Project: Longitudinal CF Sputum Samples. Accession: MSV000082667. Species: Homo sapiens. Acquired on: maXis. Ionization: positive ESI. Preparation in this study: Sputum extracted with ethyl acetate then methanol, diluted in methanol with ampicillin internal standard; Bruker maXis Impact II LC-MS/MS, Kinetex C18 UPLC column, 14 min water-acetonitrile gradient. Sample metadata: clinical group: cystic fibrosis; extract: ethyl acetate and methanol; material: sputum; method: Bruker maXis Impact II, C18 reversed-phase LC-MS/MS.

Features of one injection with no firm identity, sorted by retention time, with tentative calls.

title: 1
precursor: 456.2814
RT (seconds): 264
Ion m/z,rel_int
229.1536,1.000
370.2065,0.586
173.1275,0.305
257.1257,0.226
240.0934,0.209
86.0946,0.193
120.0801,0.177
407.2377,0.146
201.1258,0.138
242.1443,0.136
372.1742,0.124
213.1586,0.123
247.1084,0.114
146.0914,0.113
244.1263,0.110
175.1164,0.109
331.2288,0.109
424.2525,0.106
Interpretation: Fragments with one fitting formula: 120.0801 C8H10N+. Commonly read as 120.0801 (phenylalanine immonium), though other structures fit.

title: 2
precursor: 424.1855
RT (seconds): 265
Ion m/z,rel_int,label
120.0809,1.000,C8H10N+
121.0838,0.210,
86.0936,0.157,
162.0902,0.123,C10H12NO+
167.0834,0.118,
175.1165,0.113,
253.1331,0.112,C16H17N2O+
309.1591,0.111,C19H21N2O2+
237.1377,0.108,C16H17N2+
84.0703,0.105,
183.0817,0.104,
273.1569,0.103,
260.1263,0.102,
130.0649,0.101,C9H8N+
368.1774,0.099,
377.1555,0.099,
131.0719,0.098,
103.0561,0.097,
Interpretation: Likely formula C23H25N3O5 ([M+H]+, ion C23H26N3O5+).

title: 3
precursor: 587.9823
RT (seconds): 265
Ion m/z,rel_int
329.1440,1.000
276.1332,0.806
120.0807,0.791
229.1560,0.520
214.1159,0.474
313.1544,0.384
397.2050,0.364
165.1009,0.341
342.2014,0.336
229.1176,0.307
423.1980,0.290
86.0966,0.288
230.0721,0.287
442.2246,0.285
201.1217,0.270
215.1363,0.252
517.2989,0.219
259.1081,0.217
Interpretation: Fragments with one fitting formula: 120.0807 C8H10N+, 86.0966 C5H12N+. Commonly read as 120.0807 (phenylalanine immonium), 86.0966 (leucine or isoleucine immonium), though other structures fit.
